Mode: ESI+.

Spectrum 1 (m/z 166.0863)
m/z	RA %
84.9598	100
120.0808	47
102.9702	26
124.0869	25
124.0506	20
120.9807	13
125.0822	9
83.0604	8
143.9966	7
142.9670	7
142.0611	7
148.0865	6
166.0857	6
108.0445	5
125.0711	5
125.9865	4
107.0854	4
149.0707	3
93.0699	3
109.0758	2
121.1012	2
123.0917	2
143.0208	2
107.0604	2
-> Likely Phenylalanine, NC(Cc1ccccc1)C(=O)O (C9H11NO2, [M+H]+). Some main peaks are unassigned, so the spectrum may be mixed. Retention 418 s.

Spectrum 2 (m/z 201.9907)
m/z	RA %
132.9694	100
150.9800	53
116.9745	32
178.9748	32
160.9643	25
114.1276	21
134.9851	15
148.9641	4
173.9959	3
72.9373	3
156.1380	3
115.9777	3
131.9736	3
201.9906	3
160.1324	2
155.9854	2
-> Likely inorganic or metal-containing ion. (p = 0.80). Retention 420 s.

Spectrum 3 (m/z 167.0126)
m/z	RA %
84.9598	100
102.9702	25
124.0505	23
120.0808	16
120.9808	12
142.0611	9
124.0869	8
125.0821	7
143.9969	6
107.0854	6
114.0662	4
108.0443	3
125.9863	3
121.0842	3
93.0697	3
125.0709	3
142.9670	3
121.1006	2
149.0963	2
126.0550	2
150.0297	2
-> Likely inorganic or metal-containing ion. A better scan would help confirm this. (p = 0.78). Retention 421 s.

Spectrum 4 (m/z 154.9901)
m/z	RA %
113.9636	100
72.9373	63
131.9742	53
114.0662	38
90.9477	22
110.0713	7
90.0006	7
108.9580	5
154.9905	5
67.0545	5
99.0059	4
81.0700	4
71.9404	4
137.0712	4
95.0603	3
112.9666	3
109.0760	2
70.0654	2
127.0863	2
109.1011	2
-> Likely inorganic or metal-containing ion. (p = 0.80). Retention 422 s.

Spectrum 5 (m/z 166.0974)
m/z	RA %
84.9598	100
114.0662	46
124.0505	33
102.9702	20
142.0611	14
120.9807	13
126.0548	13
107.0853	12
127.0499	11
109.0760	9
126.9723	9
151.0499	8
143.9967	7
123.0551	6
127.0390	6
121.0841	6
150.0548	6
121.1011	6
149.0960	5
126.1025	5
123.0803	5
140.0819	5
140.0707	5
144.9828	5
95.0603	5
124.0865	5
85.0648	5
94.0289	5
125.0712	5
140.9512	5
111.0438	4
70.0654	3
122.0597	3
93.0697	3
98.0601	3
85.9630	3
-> Ion formula probably C8H12N3O+. A better scan would help confirm this. Some main peaks are unassigned, so the spectrum may be mixed. Retention 422 s.

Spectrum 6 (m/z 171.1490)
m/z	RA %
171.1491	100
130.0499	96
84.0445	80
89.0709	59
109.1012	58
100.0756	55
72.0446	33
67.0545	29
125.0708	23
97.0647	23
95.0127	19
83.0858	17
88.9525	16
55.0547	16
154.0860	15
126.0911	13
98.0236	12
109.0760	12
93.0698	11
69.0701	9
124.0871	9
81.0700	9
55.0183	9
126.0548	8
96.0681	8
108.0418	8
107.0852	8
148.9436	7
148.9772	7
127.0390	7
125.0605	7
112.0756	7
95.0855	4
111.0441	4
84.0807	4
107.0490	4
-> Ion C9H19N2O+, likely [M+H]+ of C9H18N2O; structure open. (p = 0.85). Retention 422 s.
Peak assignments: m/z 171.1491 precursor; m/z 126.0911 C7H12NO+; m/z 112.0756 C6H10NO+; m/z 109.1012 C8H13+; m/z 109.0760 C6H9N2+; m/z 107.0852 C8H11+; m/z 100.0756 C5H10NO+; m/z 97.0647 C6H9O+; m/z 95.0855 C7H11+; m/z 93.0698 C7H9+; m/z 89.0709 C3H9N2O+; m/z 84.0807 C5H10N+; m/z 84.0445 C4H6NO+; m/z 83.0858 C6H11+; m/z 81.0700 C6H9+; m/z 72.0446 C3H6NO+; m/z 69.0701 C5H9+; m/z 67.0545 C5H7+; m/z 55.0547 C4H7+; m/z 55.0183 C3H3O+

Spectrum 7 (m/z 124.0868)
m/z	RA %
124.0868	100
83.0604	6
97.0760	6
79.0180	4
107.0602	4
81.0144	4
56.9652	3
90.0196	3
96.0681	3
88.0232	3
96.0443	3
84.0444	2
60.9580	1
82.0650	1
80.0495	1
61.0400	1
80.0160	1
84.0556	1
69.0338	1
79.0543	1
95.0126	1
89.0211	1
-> Composition C6H10N3+; not identified further. Retention 422 s.

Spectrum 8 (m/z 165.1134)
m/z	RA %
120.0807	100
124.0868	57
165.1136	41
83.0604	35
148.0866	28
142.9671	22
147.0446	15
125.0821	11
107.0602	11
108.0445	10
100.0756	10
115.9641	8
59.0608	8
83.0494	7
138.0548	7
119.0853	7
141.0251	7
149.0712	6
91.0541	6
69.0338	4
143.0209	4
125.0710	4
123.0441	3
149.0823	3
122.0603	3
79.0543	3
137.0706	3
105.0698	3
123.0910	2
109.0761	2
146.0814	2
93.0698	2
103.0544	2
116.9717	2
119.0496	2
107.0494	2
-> Composition C8H13N4+; not identified further. Retention 423 s.

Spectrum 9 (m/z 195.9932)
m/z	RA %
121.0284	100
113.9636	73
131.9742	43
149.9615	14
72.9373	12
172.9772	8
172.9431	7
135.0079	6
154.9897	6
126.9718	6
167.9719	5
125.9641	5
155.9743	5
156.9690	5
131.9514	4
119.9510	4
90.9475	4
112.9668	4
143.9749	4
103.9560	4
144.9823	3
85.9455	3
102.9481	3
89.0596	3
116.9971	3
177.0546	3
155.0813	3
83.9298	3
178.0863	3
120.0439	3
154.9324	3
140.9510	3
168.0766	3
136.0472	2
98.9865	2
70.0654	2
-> Likely inorganic or metal-containing ion. (p = 0.80). Retention 424 s.

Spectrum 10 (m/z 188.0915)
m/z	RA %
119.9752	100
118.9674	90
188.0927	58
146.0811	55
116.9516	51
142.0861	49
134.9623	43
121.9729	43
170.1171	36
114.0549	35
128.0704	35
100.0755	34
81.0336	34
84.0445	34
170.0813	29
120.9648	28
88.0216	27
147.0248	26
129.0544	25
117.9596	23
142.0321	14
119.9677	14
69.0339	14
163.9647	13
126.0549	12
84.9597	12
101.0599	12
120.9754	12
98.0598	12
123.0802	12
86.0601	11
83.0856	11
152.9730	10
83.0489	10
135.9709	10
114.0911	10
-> Ion formula probably C8H14NO4+. Retention 424 s.

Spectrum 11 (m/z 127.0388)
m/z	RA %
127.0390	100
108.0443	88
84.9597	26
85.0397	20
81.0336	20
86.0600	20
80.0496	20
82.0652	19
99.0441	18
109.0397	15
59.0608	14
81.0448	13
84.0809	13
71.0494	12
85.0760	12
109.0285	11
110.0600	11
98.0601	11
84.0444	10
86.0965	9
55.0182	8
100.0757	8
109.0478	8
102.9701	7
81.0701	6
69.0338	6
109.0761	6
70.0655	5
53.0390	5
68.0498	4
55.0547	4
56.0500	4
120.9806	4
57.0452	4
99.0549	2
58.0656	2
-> Precursor loses H2O to 109.0285, CO to 99.0441, CH2O2 to 81.0336. By mass alone: 109.0285 C6H5O2+, 99.0441 C5H7O2+, 85.0397 C3H5N2O+, 81.0448 C4H5N2+, 81.0336 C5H5O+, 71.0494 C4H7O+, 69.0338 C4H5O+, 55.0182 C3H3O+, 53.0390 C4H5+. Retention 424 s.

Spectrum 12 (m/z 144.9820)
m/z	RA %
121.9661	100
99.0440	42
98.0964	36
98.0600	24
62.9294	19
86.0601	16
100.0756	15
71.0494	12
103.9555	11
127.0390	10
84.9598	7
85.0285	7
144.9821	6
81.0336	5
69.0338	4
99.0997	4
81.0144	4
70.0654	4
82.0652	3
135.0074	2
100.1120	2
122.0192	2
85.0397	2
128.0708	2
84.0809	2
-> Likely inorganic or metal-containing ion. A better scan would help confirm this. (p = 0.78). Retention 424 s.

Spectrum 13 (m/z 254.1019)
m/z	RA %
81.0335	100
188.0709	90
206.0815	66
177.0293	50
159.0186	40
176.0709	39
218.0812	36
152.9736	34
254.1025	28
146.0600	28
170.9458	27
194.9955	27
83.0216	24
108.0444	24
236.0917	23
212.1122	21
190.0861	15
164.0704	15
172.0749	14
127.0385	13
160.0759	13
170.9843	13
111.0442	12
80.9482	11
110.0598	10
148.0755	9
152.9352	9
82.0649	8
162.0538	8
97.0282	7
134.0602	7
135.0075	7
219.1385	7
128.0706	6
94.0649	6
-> Likely calcium adduct ion: CaC6H20N3O5+. (p = 0.61). Retention 425 s.

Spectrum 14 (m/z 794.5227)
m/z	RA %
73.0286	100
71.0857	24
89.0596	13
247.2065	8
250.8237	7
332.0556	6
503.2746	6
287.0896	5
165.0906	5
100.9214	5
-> Ion C40H76NO14+, likely [M+NH4]+ of C40H72O14; structure open. (p = 0.78). Retention 425 s.
Structure candidates for C40H72O14 [M+NH4]+, most likely first: CCCCCCCCCc1ccc(OCCOCCOCCOCCOCCOCCOCCOCCOCCOCCOCCOCC(=O)OC)cc1 12%; CCCCCCCCCc1ccc(OCCOCCOCCOCCOCCOCCOCCOCCOCCOCCOCCOCCC(=O)O)cc1 10%; CCCCCCCCCc1ccc(OCCOCCOCCOCCOCCOCCOCCOCCOCCOCCOCCOCCOC=O)cc1 (in silico) 6%; something else 72%
Peak assignments: m/z 247.2065 C17H27O+; m/z 165.0906 C10H13O2+; m/z 89.0596 C4H9O2+; m/z 73.0286 C3H5O2+; m/z 71.0857 C5H11+

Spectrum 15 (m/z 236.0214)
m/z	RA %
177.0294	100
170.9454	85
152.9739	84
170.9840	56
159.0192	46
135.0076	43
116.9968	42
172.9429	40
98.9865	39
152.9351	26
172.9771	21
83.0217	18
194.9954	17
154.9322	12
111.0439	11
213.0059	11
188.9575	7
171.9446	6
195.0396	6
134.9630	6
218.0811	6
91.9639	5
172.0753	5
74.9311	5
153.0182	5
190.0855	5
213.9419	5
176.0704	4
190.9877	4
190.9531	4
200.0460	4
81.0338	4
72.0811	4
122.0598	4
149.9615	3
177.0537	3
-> Likely inorganic or metal-containing ion. (p = 0.80). Retention 426 s.

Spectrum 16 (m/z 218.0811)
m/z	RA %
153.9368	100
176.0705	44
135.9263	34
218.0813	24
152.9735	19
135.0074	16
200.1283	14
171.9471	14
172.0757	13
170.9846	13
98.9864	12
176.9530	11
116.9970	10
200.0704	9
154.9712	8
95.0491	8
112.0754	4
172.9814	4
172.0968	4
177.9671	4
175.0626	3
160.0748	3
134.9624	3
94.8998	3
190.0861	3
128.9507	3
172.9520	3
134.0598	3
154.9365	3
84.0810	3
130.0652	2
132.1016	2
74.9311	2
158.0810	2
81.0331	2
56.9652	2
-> Ion formula probably C12H12NO3+. This spectrum alone may not be enough to confirm it. Some main peaks are unassigned, so the spectrum may be mixed. Retention 426 s.

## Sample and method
Sample origin: Homo sapiens
Instrument: Q Exactive
Preparation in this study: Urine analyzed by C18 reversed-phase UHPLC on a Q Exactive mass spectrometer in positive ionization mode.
Clinical group: type 1 diabetes
Material: urine
Method: C18 RP-UHPLC positive mode, Q Exactive
Study: SEED Grants - - Urine
Keywords: GNPS, Urine, SEED Grants, Metabolomics
